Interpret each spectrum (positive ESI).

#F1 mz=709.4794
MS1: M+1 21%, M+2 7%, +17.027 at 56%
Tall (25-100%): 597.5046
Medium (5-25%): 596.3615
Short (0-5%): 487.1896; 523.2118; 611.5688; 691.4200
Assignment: Tentative composition C40H70O8P+. A better scan would help confirm this. Elutes at 38.4 min. Collision energy 35.

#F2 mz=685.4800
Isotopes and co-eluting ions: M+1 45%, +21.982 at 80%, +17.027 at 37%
Tall (25-100%): 317.2922; 573.4924 [C37H65O4+]
Medium (5-25%): 299.2119; 313.0942; 505.4342 [C29H62O4P+]; 587.5623; 649.5157; 657.3574; 666.1553
Short (0-5%): 348.7939; 378.0553; 389.1477; 415.4280 [C30H55+]; 499.5582; 627.5248; 642.1168; 658.0228; 667.5451
Assignment: Tentative composition C38H70O8P+. Elutes at 38.4 min. Collision energy 35.
Possible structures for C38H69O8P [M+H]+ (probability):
- CCCCCC=CCC=CCCCCCCCC(=O)OC(COC(=O)CCCCCCCC=CCCCCCC)COP(=O)(O)OC (0.13)
- CCCCC=CCC=CCCCCCCCC(=O)OC(COC(=O)CCCCCCCC=CCCCCCCC)COP(=O)(O)OC (0.09)
- CCCC=CCC=CCCCCCCCC(=O)OC(COC(=O)CCCCCCCC=CCCCCCCCC)COP(=O)(O)OC (0.05)
- CCCCCC=CCCCCCCCC(=O)OCC(COP(=O)(O)OC)OC(=O)CCCCCCCC=CCC=CCCCCCC (0.05)
- CCC=CCC=CCC=CCCCCCCCCCC(=O)OC(COC(=O)CCCCCCCCCCCCC)COP(=O)(O)OC (0.05)
- something else (0.63)

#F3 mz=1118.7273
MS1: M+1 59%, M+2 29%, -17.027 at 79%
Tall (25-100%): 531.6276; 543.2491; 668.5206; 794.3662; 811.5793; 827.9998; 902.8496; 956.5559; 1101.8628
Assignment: Tentative composition C60H96N9O11+. This ion alone may not settle the call. Much of the strong signal is not assigned to this ion. Elutes at 38.4 min. Collision energy 35.

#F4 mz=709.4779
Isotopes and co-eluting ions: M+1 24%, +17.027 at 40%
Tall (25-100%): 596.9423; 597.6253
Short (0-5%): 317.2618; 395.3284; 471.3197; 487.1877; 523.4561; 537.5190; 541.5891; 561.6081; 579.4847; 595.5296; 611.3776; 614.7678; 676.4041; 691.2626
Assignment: Tentative composition C40H70O8P+. A better scan would help confirm this. Much of the strong signal is not assigned to this ion. Elutes at 38.5 min. Collision energy 35.

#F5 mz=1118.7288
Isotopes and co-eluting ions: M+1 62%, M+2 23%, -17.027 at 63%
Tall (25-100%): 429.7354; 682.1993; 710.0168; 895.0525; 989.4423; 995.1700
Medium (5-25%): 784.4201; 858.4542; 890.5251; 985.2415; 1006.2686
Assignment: Tentative composition C60H96N9O11+. This ion alone may not settle the call. Much of the strong signal is not assigned to this ion. Elutes at 38.5 min. Collision energy 35.

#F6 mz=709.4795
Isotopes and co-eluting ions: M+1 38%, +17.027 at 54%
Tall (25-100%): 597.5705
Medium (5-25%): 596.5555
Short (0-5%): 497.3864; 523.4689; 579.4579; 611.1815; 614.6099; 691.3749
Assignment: Tentative composition C40H70O8P+. A better scan would help confirm this. Much of the strong signal is not assigned to this ion. Elutes at 38.5 min. Collision energy 35.

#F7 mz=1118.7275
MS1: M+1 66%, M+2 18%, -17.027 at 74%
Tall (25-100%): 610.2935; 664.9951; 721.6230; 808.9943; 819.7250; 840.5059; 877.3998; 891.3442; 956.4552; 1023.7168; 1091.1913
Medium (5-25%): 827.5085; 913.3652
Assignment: Tentative composition C60H96N9O11+. This ion alone may not settle the call. Much of the strong signal is not assigned to this ion. Elutes at 38.5 min. Collision energy 35.

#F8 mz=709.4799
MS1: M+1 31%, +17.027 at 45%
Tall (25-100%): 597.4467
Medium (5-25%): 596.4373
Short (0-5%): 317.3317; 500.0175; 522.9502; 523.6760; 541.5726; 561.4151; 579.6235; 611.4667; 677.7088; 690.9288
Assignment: Tentative composition C40H70O8P+. A better scan would help confirm this. Elutes at 38.5 min. Collision energy 35.

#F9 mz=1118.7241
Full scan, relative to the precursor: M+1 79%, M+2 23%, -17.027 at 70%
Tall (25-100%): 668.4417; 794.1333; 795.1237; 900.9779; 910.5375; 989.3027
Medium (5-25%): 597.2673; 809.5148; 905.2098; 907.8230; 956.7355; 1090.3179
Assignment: Tentative composition C60H96N9O11+. This ion alone may not settle the call. Much of the strong signal is not assigned to this ion. Elutes at 38.5 min. Collision energy 35.

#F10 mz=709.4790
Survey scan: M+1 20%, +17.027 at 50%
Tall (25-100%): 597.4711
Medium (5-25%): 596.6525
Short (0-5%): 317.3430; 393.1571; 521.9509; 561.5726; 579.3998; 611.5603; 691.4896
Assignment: Tentative composition C40H70O8P+. A better scan would help confirm this. Elutes at 38.6 min. Collision energy 35.

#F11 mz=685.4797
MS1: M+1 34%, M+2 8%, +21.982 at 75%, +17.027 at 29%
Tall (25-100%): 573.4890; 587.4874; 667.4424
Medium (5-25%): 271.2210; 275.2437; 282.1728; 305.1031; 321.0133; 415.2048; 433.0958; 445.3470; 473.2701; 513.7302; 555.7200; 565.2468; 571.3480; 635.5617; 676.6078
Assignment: Tentative composition C38H70O8P+. Elutes at 38.6 min. Collision energy 35.

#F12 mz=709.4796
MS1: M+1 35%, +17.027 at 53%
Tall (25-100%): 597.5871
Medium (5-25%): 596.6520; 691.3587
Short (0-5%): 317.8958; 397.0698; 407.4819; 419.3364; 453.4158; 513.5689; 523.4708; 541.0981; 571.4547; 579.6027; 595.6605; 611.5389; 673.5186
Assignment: Tentative composition C40H70O8P+. A better scan would help confirm this. Much of the strong signal is not assigned to this ion. Elutes at 38.6 min. Collision energy 35.

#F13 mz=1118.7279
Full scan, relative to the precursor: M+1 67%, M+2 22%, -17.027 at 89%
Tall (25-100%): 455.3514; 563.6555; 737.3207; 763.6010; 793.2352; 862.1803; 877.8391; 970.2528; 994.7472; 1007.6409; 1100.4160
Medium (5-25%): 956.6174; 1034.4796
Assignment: Tentative composition C60H96N9O11+. This ion alone may not settle the call. Much of the strong signal is not assigned to this ion. Elutes at 38.6 min. Collision energy 35.

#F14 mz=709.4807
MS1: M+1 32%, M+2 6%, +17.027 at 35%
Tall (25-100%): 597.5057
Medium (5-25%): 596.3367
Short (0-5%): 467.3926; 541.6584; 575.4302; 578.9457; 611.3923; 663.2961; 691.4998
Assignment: Tentative composition C40H70O8P+. A better scan would help confirm this. Elutes at 38.6 min. Collision energy 35.

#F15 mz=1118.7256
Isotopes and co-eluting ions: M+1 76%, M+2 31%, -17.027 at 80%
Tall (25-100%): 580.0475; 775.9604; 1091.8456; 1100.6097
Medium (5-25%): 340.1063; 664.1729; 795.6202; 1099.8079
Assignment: Tentative composition C60H96N9O11+. This ion alone may not settle the call. Much of the strong signal is not assigned to this ion. Elutes at 38.7 min. Collision energy 35.

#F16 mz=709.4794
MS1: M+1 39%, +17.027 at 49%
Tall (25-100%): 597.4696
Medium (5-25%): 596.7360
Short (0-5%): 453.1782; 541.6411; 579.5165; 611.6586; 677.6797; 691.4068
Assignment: Tentative composition C40H70O8P+. A better scan would help confirm this. Elutes at 38.7 min. Collision energy 35.

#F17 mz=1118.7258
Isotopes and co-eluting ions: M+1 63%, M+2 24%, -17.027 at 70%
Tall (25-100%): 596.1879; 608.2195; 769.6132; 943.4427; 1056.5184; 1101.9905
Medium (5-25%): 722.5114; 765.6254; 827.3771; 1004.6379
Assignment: Tentative composition C60H96N9O11+. This ion alone may not settle the call. Much of the strong signal is not assigned to this ion. Elutes at 38.7 min. Collision energy 35.

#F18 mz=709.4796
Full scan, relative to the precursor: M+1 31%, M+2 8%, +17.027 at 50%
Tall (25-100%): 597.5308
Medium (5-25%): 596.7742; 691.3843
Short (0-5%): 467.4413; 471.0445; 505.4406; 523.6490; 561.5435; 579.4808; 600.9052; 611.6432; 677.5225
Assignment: Tentative composition C40H70O8P+. A better scan would help confirm this. Much of the strong signal is not assigned to this ion. Elutes at 38.7 min. Collision energy 35.

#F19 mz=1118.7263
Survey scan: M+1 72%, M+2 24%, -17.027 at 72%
Tall (25-100%): 809.6715; 1091.7080 [C59H95N8O11+]
Medium (5-25%): 640.3120; 819.6173
Assignment: Tentative composition C60H96N9O11+. This ion alone may not settle the call. Elutes at 38.7 min. Collision energy 35.

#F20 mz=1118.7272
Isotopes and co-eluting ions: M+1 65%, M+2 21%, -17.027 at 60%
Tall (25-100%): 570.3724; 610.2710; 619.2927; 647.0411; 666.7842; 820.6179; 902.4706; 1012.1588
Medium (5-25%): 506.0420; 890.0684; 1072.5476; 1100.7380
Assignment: Tentative composition C60H96N9O11+. This ion alone may not settle the call. Much of the strong signal is not assigned to this ion. Elutes at 38.8 min. Collision energy 35.

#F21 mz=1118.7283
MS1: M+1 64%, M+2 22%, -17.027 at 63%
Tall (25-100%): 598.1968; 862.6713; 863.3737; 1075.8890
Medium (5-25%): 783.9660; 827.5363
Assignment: Tentative composition C60H96N9O11+. This ion alone may not settle the call. Much of the strong signal is not assigned to this ion. Elutes at 38.8 min. Collision energy 35.

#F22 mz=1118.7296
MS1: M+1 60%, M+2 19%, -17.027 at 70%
Tall (25-100%): 722.5936; 794.4548; 866.5435; 911.0217; 956.1647; 1090.7466
Medium (5-25%): 668.2538 [C32H38N5O11+]; 938.5675
Assignment: Tentative composition C60H96N9O11+. This ion alone may not settle the call. Elutes at 38.8 min. Collision energy 35.

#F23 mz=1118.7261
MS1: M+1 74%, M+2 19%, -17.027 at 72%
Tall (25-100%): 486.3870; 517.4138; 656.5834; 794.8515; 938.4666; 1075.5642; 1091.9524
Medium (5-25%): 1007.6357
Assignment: Tentative composition C60H96N9O11+. This ion alone may not settle the call. Much of the strong signal is not assigned to this ion. Elutes at 38.9 min. Collision energy 35.

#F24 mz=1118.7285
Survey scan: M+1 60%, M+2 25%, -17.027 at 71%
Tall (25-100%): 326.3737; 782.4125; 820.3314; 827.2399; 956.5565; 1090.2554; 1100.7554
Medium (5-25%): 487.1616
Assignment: Tentative composition C60H96N9O11+. This ion alone may not settle the call. Much of the strong signal is not assigned to this ion. Elutes at 38.9 min. Collision energy 35.

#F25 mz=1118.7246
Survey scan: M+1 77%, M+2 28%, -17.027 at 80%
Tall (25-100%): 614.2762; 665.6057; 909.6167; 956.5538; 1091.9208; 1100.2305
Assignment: Tentative composition C60H96N9O11+. This ion alone may not settle the call. Much of the strong signal is not assigned to this ion. Elutes at 39.0 min. Collision energy 35.

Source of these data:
Source given for the study: Brassica oleracea var. capitata
Acquired on: LTQ-FT (Thermo Fisher Scientific)
Run details: organism: Brassica oleracea var. capitata; tissue: leaf; cultivar: Satsukiou
Study: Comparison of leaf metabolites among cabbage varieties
